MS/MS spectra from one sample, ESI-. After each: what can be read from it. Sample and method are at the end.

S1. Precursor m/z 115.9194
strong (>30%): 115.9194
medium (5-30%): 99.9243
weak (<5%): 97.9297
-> Reads as inorganic or metal-containing ion. A better scan would help confirm this. RT = 1634 s Energy setting: 21.5.

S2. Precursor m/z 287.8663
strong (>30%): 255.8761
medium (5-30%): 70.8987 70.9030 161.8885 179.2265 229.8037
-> Reads as inorganic or metal-containing ion. A better scan would help confirm this. RT = 1632 s Energy setting: 21.5.

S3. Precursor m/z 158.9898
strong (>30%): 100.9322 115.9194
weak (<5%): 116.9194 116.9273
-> Reads as inorganic or metal-containing ion. The spectrum may be mixed. RT = 1632 s Energy setting: 21.5.

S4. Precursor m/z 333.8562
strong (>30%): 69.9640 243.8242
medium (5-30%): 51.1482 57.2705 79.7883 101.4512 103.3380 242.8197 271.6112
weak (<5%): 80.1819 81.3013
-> Reads as inorganic or metal-containing ion. A better scan would help confirm this. RT = 1634 s Energy setting: 21.5.

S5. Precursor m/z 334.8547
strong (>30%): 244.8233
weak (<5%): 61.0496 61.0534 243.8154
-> Reads as inorganic or metal-containing ion. RT = 1634 s Energy setting: 21.5.

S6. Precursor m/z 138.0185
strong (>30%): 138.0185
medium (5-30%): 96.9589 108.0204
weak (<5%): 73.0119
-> Reads as inorganic or metal-containing ion. A better scan would help confirm this. RT = 1632 s Energy setting: 21.5.

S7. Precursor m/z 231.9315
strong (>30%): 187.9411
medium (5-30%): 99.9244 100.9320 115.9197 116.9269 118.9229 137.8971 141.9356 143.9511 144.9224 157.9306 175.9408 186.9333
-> Reads as inorganic or metal-containing ion. RT = 1632 s Energy setting: 21.5.

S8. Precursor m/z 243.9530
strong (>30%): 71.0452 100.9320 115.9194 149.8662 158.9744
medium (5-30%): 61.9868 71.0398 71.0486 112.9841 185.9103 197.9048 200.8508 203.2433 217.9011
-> Reads as inorganic or metal-containing ion. RT = 1634 s Energy setting: 21.5.

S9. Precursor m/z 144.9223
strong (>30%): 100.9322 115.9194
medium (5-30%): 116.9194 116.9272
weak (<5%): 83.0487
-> Reads as inorganic or metal-containing ion. RT = 1634 s Energy setting: 21.5.

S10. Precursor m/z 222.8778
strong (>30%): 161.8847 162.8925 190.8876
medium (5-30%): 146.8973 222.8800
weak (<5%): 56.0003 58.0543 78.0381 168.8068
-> Reads as inorganic or metal-containing ion. RT = 1633 s Energy setting: 21.5.

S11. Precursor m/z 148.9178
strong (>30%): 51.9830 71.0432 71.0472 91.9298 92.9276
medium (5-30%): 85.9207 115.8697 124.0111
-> Reads as inorganic or metal-containing ion. A better scan would help confirm this. RT = 1633 s Energy setting: 21.5.

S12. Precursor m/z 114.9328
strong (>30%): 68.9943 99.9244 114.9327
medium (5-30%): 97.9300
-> Reads as inorganic or metal-containing ion. A better scan would help confirm this. RT = 1632 s Energy setting: 21.5.

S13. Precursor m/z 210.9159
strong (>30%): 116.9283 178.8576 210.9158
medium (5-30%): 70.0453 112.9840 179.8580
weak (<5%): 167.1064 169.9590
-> Reads as inorganic or metal-containing ion. RT = 1633 s Energy setting: 21.5.

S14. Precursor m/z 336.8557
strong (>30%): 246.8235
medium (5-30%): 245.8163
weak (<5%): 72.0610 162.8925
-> Reads as inorganic or metal-containing ion. A better scan would help confirm this. RT = 1633 s Energy setting: 21.5.

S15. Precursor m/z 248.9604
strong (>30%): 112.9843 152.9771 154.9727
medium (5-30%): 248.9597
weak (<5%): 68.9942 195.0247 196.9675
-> Reads as inorganic or metal-containing ion. RT = 1632 s Energy setting: 21.5.

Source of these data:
Species: Solanum lycopersicum
MS platform: Thermo Q Exactive Plus Orbitrap
This injection: method: C30 reversed phase, negative mode; strain: Moneymaker; material: roots; treatment: control (no waterlogging); extract: isopropanol/chloroform/methanol lipid extraction; chromatography: Reversed phase; Thermo Accucore C30 (150 x 2.1mm,2.6um)
Title: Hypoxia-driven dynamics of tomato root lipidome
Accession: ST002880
